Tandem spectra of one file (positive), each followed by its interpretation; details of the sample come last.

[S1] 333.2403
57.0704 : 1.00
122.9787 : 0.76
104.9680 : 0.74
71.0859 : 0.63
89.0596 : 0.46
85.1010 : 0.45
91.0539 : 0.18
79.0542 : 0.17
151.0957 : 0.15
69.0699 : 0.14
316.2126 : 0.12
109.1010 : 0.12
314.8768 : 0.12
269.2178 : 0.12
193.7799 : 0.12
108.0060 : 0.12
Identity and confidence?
Neutral losses: NH3 to 316.2126. Small ions: 109.1010 C8H13+, 91.0539 C7H7+, 89.0596 C4H9O2+, 85.1010 C6H13+, 79.0542 C6H7+, 71.0859 C5H11+, 69.0699 C5H9+, 57.0704 C4H9+. Formula: undetermined. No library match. RT 440 s.

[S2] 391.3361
391.3363 : 1.00 = precursor
83.0856 : 0.67 = C6H11+
157.1013 : 0.55 = C12H13+
159.1168 : 0.34 = C12H15+
69.0702 : 0.26 = C5H9+
81.0699 : 0.15 = C6H9+
95.0855 : 0.13 = C7H11+
55.0547 : 0.12 = C4H7+
71.0857 : 0.11 = C5H11+
97.1012 : 0.11 = C7H13+
57.0704 : 0.09 = C4H9+
121.1010 : 0.08 = C9H13+
171.1170 : 0.08 = C13H15+
253.1943 : 0.08 = C19H25+ (loss of C10H18)
251.1795 : 0.07 = C19H23+ (loss of C10H20)
211.1477 : 0.07 = C16H19+ (loss of C13H24)
149.1327 : 0.07 = C11H17+
93.0698 : 0.06 = C7H9+
123.1171 : 0.06 = C9H15+
197.1320 : 0.05 = C15H17+ (loss of C14H26)
183.1173 : 0.05 = C14H15+
107.0852 : 0.05 = C8H11+
What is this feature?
Ion formula probably C29H43+. RT 444 s.
Ranked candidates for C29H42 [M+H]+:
CCC(C=CC(C)C1CCC2C3=C(CCC21C)C1(C)CC=CC=C1C=C3)C(C)C (0.10)
something else (0.90)

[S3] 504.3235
375.1720 : 1.00 = C21H28O4P+ (loss of C8H19N)
431.2339 : 0.44 = C25H36O4P+ (loss of C4H11N)
319.1085 : 0.36 = C17H20O4P+ (loss of C12H27N)
57.0704 : 0.22 = C4H9+
263.0470 : 0.19 = C13H12O4P+
487.2989 : 0.18 = C29H44O4P+ (loss of NH3)
458.1270 : 0.06
180.1031 : 0.05
58.0233 : 0.05
53.0190 : 0.04
What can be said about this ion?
Tentatively CC(C)(C)c1cc2c(c(C(C)(C)C)c1)OP(=O)(O)Oc1c(cc(C(C)(C)C)cc1C(C)(C)C)C2 (C29H43O4P, [M+NH4]+). RT 439 s.
Ranked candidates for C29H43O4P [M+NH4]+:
CC(C)(C)c1cc2c(c(C(C)(C)C)c1)OP(=O)(O)Oc1c(cc(C(C)(C)C)cc1C(C)(C)C)C2 (0.62)
something else (0.38)

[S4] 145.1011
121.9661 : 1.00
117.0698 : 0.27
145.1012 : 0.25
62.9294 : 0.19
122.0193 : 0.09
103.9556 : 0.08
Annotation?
Ion formula C11H13+; adduct and structure open. This scan alone may not settle the call. Some main peaks are unassigned, so the spectrum may be mixed. RT 443 s.

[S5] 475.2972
363.1720 : 1.00 = C20H28O4P+ (loss of C8H16)
251.0467 : 0.88 = C12H12O4P+
307.1095 : 0.65 = C16H20O4P+ (loss of C12H24)
57.0704 : 0.21 = C4H9+
419.2328 : 0.13 = C24H36O4P+ (loss of C4H8)
335.9454 : 0.02
109.1012 : 0.02
Annotation?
Tentatively bis(2,4-ditert-butylphenyl) hydrogen phosphate, CC(C)(C)c1ccc(OP(=O)(O)Oc2ccc(C(C)(C)C)cc2C(C)(C)C)c(C(C)(C)C)c1 (C28H43O4P, [M+H]+). Likely class: Organic phosphoric acids and derivatives. RT 450 s.
Ranked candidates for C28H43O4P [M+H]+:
bis(2,4-ditert-butylphenyl) hydrogen phosphate, CC(C)(C)c1ccc(OP(=O)(O)Oc2ccc(C(C)(C)C)cc2C(C)(C)C)c(C(C)(C)C)c1 (0.59)
something else (0.41)

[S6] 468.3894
89.0597 : 1.00
133.0858 : 0.47
71.0858 : 0.26 = C5H11+
57.0704 : 0.22 = C4H9+
85.1013 : 0.20 = C6H13+
177.1122 : 0.14
451.3636 : 0.11 = C24H51O7+ (loss of NH3)
283.1750 : 0.08 = C12H27O7+ (loss of C12H27N)
257.2480 : 0.05 = C16H33O2+
117.0909 : 0.04 = C6H13O2+
73.0652 : 0.04
99.1168 : 0.03
87.0443 : 0.03
111.1166 : 0.03
107.0702 : 0.03
239.1483 : 0.03
97.1010 : 0.02
430.1837 : 0.02
68.1008 : 0.02
92.8864 : 0.02
Which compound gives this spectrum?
Tentatively Hexaethylene glycol monododecyl ether, CCCCCCCCCCCCOCCOCCOCCOCCOCCOCCO or a related isomer (C24H50O7, [M+NH4]+). RT 429 s.
Ranked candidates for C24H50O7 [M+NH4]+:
Hexaethylene glycol monododecyl ether, CCCCCCCCCCCCOCCOCCOCCOCCOCCOCCO (0.57)
something else (0.43)

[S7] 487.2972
375.1720 : 1.00 = C21H28O4P+ (loss of C8H16)
319.1094 : 0.52 = C17H20O4P+ (loss of C12H24)
263.0468 : 0.34 = C13H12O4P+
57.0704 : 0.34 = C4H9+
431.2345 : 0.18 = C25H36O4P+ (loss of C4H8)
Which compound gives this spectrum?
Tentatively CC(C)(C)c1cc2c(c(C(C)(C)C)c1)OP(=O)(O)Oc1c(cc(C(C)(C)C)cc1C(C)(C)C)C2 (C29H43O4P, [M+H]+). RT 438 s.
Ranked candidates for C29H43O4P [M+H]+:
CC(C)(C)c1cc2c(c(C(C)(C)C)c1)OP(=O)(O)Oc1c(cc(C(C)(C)C)cc1C(C)(C)C)C2 (0.54)
CC(C)(C)c1ccc2c(C(C)(C)C)c1Cc1c(C(C)(C)C)ccc(c1C(C)(C)C)OP(=O)(O)O2 (0.04)
COP1(=O)Oc2c(cc(C(C)(C)C)cc2C(C)(C)C)-c2cc(C(C)(C)C)cc(C(C)(C)C)c2O1 (0.04)
CC(C)(C)c1cc2c(c(C(C)(C)C)c1)Cc1c(cc(C(C)(C)C)cc1C(C)(C)C)OP(=O)(O)O2 (0.04)
something else (0.34)

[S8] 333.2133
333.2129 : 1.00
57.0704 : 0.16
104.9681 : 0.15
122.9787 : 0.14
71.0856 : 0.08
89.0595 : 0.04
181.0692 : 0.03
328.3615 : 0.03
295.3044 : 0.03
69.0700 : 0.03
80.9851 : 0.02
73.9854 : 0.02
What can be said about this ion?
Small ions: 89.0595 C4H9O2+, 71.0856 C5H11+, 69.0700 C5H9+, 57.0704 C4H9+. Formula: undetermined. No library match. RT 444 s.

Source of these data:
Source given for the study: environmental samples
Mass spectrometer: Q Exactive
Study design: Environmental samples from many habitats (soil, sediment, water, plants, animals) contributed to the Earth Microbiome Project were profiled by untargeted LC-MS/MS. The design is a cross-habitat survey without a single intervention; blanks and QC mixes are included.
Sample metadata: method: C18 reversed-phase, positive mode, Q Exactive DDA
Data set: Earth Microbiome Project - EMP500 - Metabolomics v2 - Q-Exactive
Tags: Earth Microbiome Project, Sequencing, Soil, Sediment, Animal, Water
